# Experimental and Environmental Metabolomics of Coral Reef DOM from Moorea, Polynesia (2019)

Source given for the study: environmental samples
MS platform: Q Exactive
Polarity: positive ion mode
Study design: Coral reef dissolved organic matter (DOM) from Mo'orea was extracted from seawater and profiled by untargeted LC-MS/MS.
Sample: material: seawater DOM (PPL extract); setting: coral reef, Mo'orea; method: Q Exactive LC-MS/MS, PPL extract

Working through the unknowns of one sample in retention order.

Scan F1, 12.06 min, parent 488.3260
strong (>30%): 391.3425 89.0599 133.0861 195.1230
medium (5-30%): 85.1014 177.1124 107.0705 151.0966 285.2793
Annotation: Likely CCCCCCCCCCCCCCOCCOCCOCCOCCOS(=O)(=O)O or a close isomer (C22H46O8S, [M+NH4]+). Class: Organic sulfuric acids and derivatives.
Chance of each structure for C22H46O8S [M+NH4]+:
- CCCCCCCCCCCCCCOCCOCCOCCOCCOS(=O)(=O)O, p=0.74
- other, p=0.26
Annotated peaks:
- 85.1014: C6H13+
- 89.0599: C4H9O2+
- 107.0705: C4H11O3+
- 133.0861: C6H13O3+
- 151.0966: C6H15O4+
- 177.1124: C8H17O4+
- 195.1230: C8H19O5+
- 285.2793: C18H37O2+
- 391.3425: C22H47O5+ (H3NO3S lost)

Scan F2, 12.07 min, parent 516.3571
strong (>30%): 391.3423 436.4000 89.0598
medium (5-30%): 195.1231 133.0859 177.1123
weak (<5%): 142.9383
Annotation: Tentative composition C24H54NO8S+. This spectrum alone may not be enough to confirm it.
Annotated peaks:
- 89.0598: C4H9O2+
- 133.0859: C6H13O3+
- 177.1123: C8H17O4+
- 195.1231: C8H19O5+
- 391.3423: C22H47O5+ (C2H7NO3S lost)

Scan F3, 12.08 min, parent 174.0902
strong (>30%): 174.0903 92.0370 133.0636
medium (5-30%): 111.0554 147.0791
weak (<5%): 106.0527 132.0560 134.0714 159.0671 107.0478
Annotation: Neutral losses: HCN to 147.0791. Small ions: 134.0714 C7H8N3+, 132.0560 C7H6N3+.
